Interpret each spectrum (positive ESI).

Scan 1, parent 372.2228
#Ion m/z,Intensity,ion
73.0473,0.24,
86.0968,0.48,C5H12N+
91.0577,0.09,
101.0600,0.05,C5H9O2+
103.0392,0.03,C4H7O3+
111.0444,0.13,C6H7O2+
111.0918,0.05,C6H11N2+
128.1181,0.72,C6H14N3+
129.0548,0.03,C6H9O3+
129.1020,0.04,C6H13N2O+
145.1443,0.04,C6H17N4+
156.1120,0.06,
200.0912,0.26,C9H14NO4+
218.1010,0.03,
258.2291,0.14,C12H28N5O+
268.9783,0.03,
285.0087,0.11,
286.0086,0.03,
330.2018,0.08,C15H28N3O5+ loss of CH2N2
344.2279,0.17,C15H30N5O4+ loss of CO
372.2227,1.00,precursor
Annotation: Best ion formula, uncertain: C16H30N5O5+. Estimated probability 0.61. Observed at 316 s.

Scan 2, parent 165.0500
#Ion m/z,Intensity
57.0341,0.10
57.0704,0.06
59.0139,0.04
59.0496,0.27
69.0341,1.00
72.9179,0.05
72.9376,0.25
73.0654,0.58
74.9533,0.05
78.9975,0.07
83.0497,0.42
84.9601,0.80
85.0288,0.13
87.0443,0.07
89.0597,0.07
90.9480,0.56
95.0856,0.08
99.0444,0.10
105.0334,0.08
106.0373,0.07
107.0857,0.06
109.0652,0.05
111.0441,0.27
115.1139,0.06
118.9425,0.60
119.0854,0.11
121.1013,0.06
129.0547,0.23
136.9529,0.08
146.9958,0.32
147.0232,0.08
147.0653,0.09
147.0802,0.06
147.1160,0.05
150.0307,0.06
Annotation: Fragments with one fitting formula: 99.0444 C5H7O2+, 87.0443 C4H7O2+. Observed at 347 s.

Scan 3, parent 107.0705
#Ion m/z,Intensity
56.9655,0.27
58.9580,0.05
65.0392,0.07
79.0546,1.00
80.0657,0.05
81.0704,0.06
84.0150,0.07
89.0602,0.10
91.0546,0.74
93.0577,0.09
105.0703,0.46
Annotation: Composition C4H11O3+; not identified further. Much of the strong signal is not assigned to this ion. Observed at 349 s.

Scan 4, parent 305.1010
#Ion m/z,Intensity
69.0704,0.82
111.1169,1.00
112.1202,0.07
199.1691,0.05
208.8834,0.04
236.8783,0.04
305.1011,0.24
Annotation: Fragments with one fitting formula: 111.1169 C8H15+, 69.0704 C5H9+. Ranked ion formulas (unconfirmed): C16H17O6+ (49% of fragment height). The first would be C16H16O6 as [M+H]+. Observed at 353 s.

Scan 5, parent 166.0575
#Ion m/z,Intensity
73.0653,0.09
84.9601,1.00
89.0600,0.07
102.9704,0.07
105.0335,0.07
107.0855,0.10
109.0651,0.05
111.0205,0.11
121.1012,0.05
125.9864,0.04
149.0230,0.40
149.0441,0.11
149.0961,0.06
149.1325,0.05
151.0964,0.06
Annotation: Fragments with one fitting formula: 89.0600 C4H9O2+, 73.0653 C4H9O+. Observed at 353 s.

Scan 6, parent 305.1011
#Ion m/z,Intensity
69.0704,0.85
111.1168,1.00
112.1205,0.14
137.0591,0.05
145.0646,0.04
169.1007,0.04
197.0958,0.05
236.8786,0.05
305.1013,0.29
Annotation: Likely formula C16H16O6 ([M+H]+, ion C16H17O6+). Observed at 374 s.

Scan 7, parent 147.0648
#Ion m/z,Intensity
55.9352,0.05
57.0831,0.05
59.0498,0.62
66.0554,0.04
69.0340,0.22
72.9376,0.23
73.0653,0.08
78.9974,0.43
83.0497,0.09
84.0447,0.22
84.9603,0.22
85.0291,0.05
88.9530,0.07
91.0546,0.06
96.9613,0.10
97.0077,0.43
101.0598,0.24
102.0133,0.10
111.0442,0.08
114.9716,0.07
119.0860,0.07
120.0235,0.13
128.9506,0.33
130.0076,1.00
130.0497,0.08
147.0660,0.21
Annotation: Likely formula C6H10O4 ([M+H]+, ion C6H11O4+). Much of the strong signal is not assigned to this ion. Observed at 376 s.

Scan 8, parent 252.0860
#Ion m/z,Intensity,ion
59.0498,0.28,C3H7O+
72.9187,0.04,
83.0862,0.05,C6H11+
95.0861,0.05,C7H11+
98.9843,0.18,
101.0600,0.11,C5H9O2+
113.9638,0.06,
120.0573,0.16,C8H8O+•
136.0756,0.09,C8H10NO+
142.9743,0.05,
147.0237,0.05,
149.0229,1.00,C8H5O3+
150.0263,0.08,
206.8950,0.04,
233.1900,0.06,
Annotation: Best ion formula, uncertain: C12H14NO5+. Estimated probability 0.82. Observed at 401 s.

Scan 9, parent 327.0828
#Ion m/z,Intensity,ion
98.9844,1.00,
121.0647,0.46,C8H9O+
327.0801,0.18,precursor
Annotation: Likely formula C16H16O6 ([M+Na]+, ion C16H16NaO6+). Another ion of the same compound would help confirm this. Estimated probability 0.80. Observed at 421 s.

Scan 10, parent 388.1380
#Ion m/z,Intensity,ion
70.0657,0.40,C4H8N+
84.0812,0.07,C5H10N+
86.0969,0.15,C5H12N+
111.0439,0.05,C6H7O2+
129.0551,0.04,C6H9O3+
129.1023,0.05,
217.0490,0.94,C12H9O4+
218.0532,0.06,
259.0587,0.27,
301.0695,1.00,C16H13O6+ loss of C4H9NO
302.0740,0.19,
352.1179,0.15,C20H18NO5+ loss of 2 H2O
388.1370,0.04,precursor
Annotation: Likely formula C20H21NO7 ([M+H]+, ion C20H22NO7+). Estimated probability 0.75. Observed at 438 s.

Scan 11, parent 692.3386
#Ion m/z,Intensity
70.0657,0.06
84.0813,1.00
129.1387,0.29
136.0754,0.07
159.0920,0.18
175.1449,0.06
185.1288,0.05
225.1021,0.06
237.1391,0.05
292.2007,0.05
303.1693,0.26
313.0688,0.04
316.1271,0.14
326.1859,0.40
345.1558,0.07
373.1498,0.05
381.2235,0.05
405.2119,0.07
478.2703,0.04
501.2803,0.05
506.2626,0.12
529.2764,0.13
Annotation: Fragments with one fitting formula: 159.0920 C10H11N2+, 129.1387 C7H17N2+, 84.0813 C5H10N+, 70.0657 C4H8N+. Observed at 442 s.

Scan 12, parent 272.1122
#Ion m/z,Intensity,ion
64.9520,0.05,
69.0342,0.11,C4H5O+
70.0655,0.06,C4H8N+
71.0499,0.06,C4H7O+
73.0291,0.06,C3H5O2+
81.0343,0.07,C5H5O+
99.0444,0.32,C5H7O2+
113.9342,0.07,
117.0545,0.16,C5H9O3+
120.0443,0.52,C7H6NO+
122.0602,0.11,C7H8NO+
132.0441,0.48,C8H6NO+
134.0605,0.07,C8H8NO+
146.0594,0.10,C9H8NO+
150.0549,0.28,C8H8NO2+
172.0758,0.13,C11H10NO+
200.0704,0.26,C12H10NO2+ loss of H8O4
218.0809,1.00,C12H12NO3+ loss of 3 H2O
219.0858,0.10,
236.0918,0.29,C12H14NO4+ loss of 2 H2O
254.1044,0.10,
272.1134,0.51,precursor
Annotation: Tentatively O=C(O)c1ccccc1NCC(O)C(O)C(O)CO (C12H17NO6, [M+H]+). Likely class: Benzene and substituted derivatives. Estimated probability 0.69. Observed at 442 s.
Candidates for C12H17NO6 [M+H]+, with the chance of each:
  0.69 O=C(O)c1ccccc1NCC(O)C(O)C(O)CO
  0.31 other

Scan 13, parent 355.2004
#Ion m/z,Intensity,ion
60.0813,0.13,C3H10N+
70.0658,0.06,C4H8N+
73.0473,0.06,
78.9913,0.03,
84.0810,0.03,C5H10N+
103.0546,0.04,C8H7+
105.0700,0.16,C8H9+
120.0808,0.31,C8H10N+
131.0497,0.05,C9H7O+
146.0600,0.26,C9H8NO+
161.0961,0.09,C11H13O+
166.0861,0.04,C9H12NO2+
176.1205,0.05,C12H16O+•
177.0903,0.04,C11H13O2+
192.0642,0.06,
205.0684,0.18,
223.7820,0.04,
227.0356,0.07,
237.0215,0.05,
249.1842,0.16,
250.1223,0.04,C17H16NO+
260.8953,0.04,
268.1332,0.05,C17H18NO2+ loss of C4H9NO
296.1256,0.05,
297.0406,0.06,
355.1994,1.00,precursor
Annotation: Likely formula C21H27N2O3 ([M]+, ion C21H27N2O3+). Likely class: Carboxylic acids and derivatives. Estimated probability 0.84. Observed at 448 s.
Candidates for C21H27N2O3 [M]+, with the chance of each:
  0.22 C[N+](C)(C)C(Cc1ccccc1)C(=O)NC(Cc1ccccc1)C(=O)O (in silico)
  0.78 other

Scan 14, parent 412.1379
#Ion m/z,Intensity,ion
70.0657,0.21,C4H8N+
85.0290,0.04,C4H5O2+
95.0494,0.07,C6H7O+
110.0603,0.07,C6H8NO+
138.0546,0.33,C7H8NO2+
156.0653,0.18,C7H10NO3+
184.0736,0.04,
259.0603,0.09,C14H11O5+
265.0851,0.21,C17H13O3+
309.0745,0.45,C18H13O5+
310.0786,0.07,
325.0714,0.05,C18H13O6+ loss of C4H9NO
336.0844,0.15,
337.0687,1.00,
338.0718,0.16,
354.0956,0.80,C19H16NO6+ loss of C3H6O
355.0979,0.13,
376.1171,0.06,C22H18NO5+ loss of 2 H2O
377.1007,0.24,C22H17O6+ loss of H2O + NH3
394.1290,0.11,C22H20NO6+ loss of H2O
395.1141,0.09,C22H19O7+ loss of NH3
412.1382,0.42,precursor
Annotation: Best ion formula, uncertain: C22H22NO7+. Estimated probability 0.62. Observed at 449 s.

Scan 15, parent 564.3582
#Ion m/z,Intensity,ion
62.9161,0.05,
70.0656,0.10,
72.0811,0.06,
86.0967,0.10,
87.0443,0.10,C4H7O2+
89.0599,1.00,C4H9O2+
110.9226,0.05,
120.0808,0.08,
133.0856,0.54,C6H13O3+
137.0596,0.11,C8H9O2+
167.0704,0.21,C9H11O3+
186.1062,0.09,
271.0954,0.39,C16H15O4+
301.1069,0.08,
339.1239,0.06,
406.2353,0.06,
Annotation: Tentatively dodecaethylene glycol, OCCOCCOCCOCCOCCOCCOCCOCCOCCOCCOCCOCCO (C24H50O13, [M+NH4]+). Likely class: Organooxygen compounds. Estimated probability 0.66. Observed at 451 s.
Candidates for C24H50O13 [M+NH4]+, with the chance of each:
  0.66 dodecaethylene glycol, OCCOCCOCCOCCOCCOCCOCCOCCOCCOCCOCCOCCO
  0.04 OCCOCCOCCOCCOCCOCCCCOCCOCCOCCOCCOCCOO
  0.30 other

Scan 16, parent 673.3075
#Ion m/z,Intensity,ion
70.0656,0.19,C4H8N+
86.0967,0.13,C5H12N+
115.0866,0.22,C5H11N2O+
130.0501,0.09,C5H8NO3+
130.0647,0.18,C9H8N+
132.0808,0.05,C9H10N+
147.0767,0.08,C5H11N2O3+
154.0976,0.08,C7H12N3O+
159.0912,1.00,C10H11N2+
166.0975,0.04,C8H12N3O+
169.0606,0.08,C7H9N2O3+
169.0752,0.05,C11H9N2+
170.0591,0.25,
187.0709,0.07,C7H11N2O4+
187.0871,0.16,C11H11N2O+
199.0873,0.04,C12H11N2O+
225.1016,0.62,C14H13N2O+
227.0806,0.04,C13H11N2O2+
244.1090,0.09,
253.0975,0.04,C15H13N2O2+
254.0928,0.05,C14H12N3O2+
256.1439,0.13,C15H18N3O+
271.1042,0.18,
283.1227,0.05,C20H15N2+
284.1390,0.33,C16H18N3O2+
298.1191,0.08,C16H16N3O3+
301.1310,0.04,
301.1638,0.33,C15H25O6+
311.1174,0.04,C21H15N2O+
316.1275,0.67,
345.1536,0.68,
346.1596,0.09,
355.1402,0.12,
373.1497,0.54,C18H21N4O5+
400.1598,0.09,
487.2367,0.11,
Annotation: Likely formula C34H40N8O7 ([M+H]+, ion C34H41N8O7+). Estimated probability 0.74. Observed at 452 s.

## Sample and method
Organisms in the study include: Bacteria, Fungi
Mass spectrometer: Q Exactive Plus
Preparation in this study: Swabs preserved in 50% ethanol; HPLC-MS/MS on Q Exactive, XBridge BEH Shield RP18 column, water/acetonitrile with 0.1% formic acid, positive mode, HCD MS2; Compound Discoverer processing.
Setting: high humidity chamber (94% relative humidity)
Material: building material coupon swab
Data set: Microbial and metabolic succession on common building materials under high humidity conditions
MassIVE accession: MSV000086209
